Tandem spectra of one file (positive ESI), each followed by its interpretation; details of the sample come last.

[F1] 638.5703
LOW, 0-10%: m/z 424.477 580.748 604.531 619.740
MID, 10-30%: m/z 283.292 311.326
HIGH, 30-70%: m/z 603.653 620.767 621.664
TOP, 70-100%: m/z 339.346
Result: Best ion formula, uncertain: C39H76NO5+. This scan alone may not settle the call. RT = 3733 s

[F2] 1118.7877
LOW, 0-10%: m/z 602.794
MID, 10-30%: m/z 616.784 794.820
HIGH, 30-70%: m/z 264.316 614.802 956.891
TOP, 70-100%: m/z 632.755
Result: Ion formula C60H112NO17+; adduct and structure open. This scan alone may not settle the call. Much of the strong signal is not assigned to this ion. RT = 3735 s

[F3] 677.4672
LOW, 0-10%: m/z 383.140 [C22H24O4P+]
MID, 10-30%: m/z 439.202 [C26H32O4P+] 509.280 [C31H42O4P+] 621.405 [C39H58O4P+]
TOP, 70-100%: m/z 565.342 [C35H50O4P+]
Result: Best ion formula, uncertain: C43H66O4P+. RT = 3736 s

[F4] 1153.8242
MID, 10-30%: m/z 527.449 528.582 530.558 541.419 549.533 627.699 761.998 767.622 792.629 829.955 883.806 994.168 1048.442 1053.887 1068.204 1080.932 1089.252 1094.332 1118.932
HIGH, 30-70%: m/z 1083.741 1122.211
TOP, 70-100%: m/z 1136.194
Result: Best ion formula, uncertain: C60H117N2O18+. Another ion of the same compound would help confirm this. Much of the strong signal is not assigned to this ion. RT = 3738 s

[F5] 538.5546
LOW, 0-10%: m/z 95.085 [C7H11+] 97.101 [C7H13+] 109.101 [C8H13+] 123.116 [C9H15+] 183.174 [C12H23O+] 242.284 [C16H36N+] 283.047 283.282 299.061 300.062 301.058 338.376 [C23H48N+] 346.974 370.404 [C24H52NO+] 394.439 [C27H56N+]
MID, 10-30%: m/z 149.044 212.236 [C14H30N+] 282.278 [C18H36NO+] 520.586
HIGH, 30-70%: m/z 239.236 [C16H31O+] 267.267 [C18H35O+]
TOP, 70-100%: m/z 366.409 [C25H52N+]
Result: C35H72NO2+; most likely C35H71NO2 as [M+H]+. No structure assigned. RT = 3738 s

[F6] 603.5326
LOW, 0-10%: m/z 107.085 [C8H11+] 111.117 [C8H15+] 123.117 [C9H15+] 137.132 [C10H17+] 149.132 [C11H17+] 151.148 [C11H19+] 237.240 247.241 [C18H31+] 252.268 253.271 254.247 282.279 283.282
MID, 10-30%: m/z 95.085 [C7H11+] 97.101 [C7H13+] 109.101 [C8H13+] 121.101 [C9H13+] 135.116 [C10H15+] 236.237 264.268 265.256
TOP, 70-100%: m/z 603.533 [precursor]
Result: Ion formula C39H71O4+; adduct and structure open. This scan alone may not settle the call. RT = 3739 s

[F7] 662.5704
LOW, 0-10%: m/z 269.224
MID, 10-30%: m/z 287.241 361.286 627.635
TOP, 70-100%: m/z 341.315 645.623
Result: Ion formula C41H76NO5+; adduct and structure open. This scan alone may not settle the call. Much of the strong signal is not assigned to this ion. RT = 3740 s

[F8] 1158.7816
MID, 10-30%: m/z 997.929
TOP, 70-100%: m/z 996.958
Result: Best ion formula, uncertain: C60H113NNaO18+. This scan alone may not settle the call. RT = 3741 s

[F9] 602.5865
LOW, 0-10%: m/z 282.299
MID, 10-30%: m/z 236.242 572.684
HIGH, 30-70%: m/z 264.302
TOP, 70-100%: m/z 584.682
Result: Ion formula C40H76NO2+; adduct and structure open. This scan alone may not settle the call. Much of the strong signal is not assigned to this ion. RT = 3742 s

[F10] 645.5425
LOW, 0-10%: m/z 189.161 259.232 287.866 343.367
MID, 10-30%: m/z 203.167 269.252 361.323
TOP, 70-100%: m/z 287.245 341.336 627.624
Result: Ion formula C41H73O5+; adduct and structure open. This scan alone may not settle the call. Much of the strong signal is not assigned to this ion. RT = 3743 s

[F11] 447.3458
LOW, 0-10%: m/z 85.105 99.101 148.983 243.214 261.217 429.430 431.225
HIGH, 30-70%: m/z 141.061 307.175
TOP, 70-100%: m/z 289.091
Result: Best ion formula, uncertain: C28H47O4+. This scan alone may not settle the call. Much of the strong signal is not assigned to this ion. RT = 3752 s

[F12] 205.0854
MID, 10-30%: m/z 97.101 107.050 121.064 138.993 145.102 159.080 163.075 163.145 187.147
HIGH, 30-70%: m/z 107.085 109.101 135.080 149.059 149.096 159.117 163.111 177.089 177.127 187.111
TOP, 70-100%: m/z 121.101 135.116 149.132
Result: Ion formula C12H13O3+; adduct and structure open. This scan alone may not settle the call. RT = 3761 s

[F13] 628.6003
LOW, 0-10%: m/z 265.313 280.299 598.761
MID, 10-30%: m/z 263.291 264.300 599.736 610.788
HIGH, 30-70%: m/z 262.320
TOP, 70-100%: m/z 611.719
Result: Ion formula C42H78NO2+; adduct and structure open. This scan alone may not settle the call. Much of the strong signal is not assigned to this ion. RT = 3764 s

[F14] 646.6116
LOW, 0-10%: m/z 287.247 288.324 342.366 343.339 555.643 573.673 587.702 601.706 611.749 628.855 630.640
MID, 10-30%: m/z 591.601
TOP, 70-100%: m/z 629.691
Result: Best ion formula, uncertain: C42H80NO3+. This scan alone may not settle the call. Much of the strong signal is not assigned to this ion. RT = 3765 s

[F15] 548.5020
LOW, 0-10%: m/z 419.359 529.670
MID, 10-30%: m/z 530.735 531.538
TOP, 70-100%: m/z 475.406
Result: Best ion formula, uncertain: C35H66NO3+. This scan alone may not settle the call. RT = 3768 s

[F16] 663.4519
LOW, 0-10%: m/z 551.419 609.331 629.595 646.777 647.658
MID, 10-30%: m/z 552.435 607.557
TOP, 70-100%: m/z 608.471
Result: Ion formula C42H64O4P+; adduct and structure open. This scan alone may not settle the call. Much of the strong signal is not assigned to this ion. RT = 3770 s

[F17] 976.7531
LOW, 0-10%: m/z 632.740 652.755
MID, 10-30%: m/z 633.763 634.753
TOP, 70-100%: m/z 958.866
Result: Best ion formula, uncertain: C54H104NO13+. The selected precursor is its M+2 isotope peak. RT = 3773 s

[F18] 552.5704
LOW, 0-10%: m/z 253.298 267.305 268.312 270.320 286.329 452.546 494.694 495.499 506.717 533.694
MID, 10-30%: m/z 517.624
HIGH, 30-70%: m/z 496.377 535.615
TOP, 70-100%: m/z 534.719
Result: Best ion formula, uncertain: C36H74NO2+. This scan alone may not settle the call. RT = 3774 s

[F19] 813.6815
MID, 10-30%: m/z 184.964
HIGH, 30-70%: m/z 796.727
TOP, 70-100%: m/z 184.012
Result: A weak lead: SM 42:2;O2, C47H93N2O6P, [M+H]+. This scan alone may not settle the call. RT = 3777 s

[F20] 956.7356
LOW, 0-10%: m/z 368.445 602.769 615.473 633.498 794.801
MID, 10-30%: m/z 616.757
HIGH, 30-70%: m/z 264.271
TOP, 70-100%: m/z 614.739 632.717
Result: Ion formula C54H102NO12+; adduct and structure open. This scan alone may not settle the call. RT = 3779 s

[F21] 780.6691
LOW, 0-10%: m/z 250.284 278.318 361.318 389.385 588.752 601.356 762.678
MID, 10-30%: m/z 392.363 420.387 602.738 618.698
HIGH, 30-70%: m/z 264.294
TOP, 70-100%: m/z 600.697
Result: Ion formula C47H90NO7+; adduct and structure open. This scan alone may not settle the call. Much of the strong signal is not assigned to this ion. RT = 3782 s

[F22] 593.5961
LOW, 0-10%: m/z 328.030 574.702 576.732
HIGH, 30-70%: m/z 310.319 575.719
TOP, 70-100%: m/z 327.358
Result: Ion formula C38H77N2O2+; adduct and structure open. This scan alone may not settle the call. Much of the strong signal is not assigned to this ion. RT = 3787 s

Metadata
Species: Homo sapiens
Acquired on: LTQ Orbitrap Velos
Run details: method: lipidomics LC-MS/MS, HSST3 column, positive mode; time: 36 h; treatment: icMERS-CoV infection; material: primary lung fibroblasts
Data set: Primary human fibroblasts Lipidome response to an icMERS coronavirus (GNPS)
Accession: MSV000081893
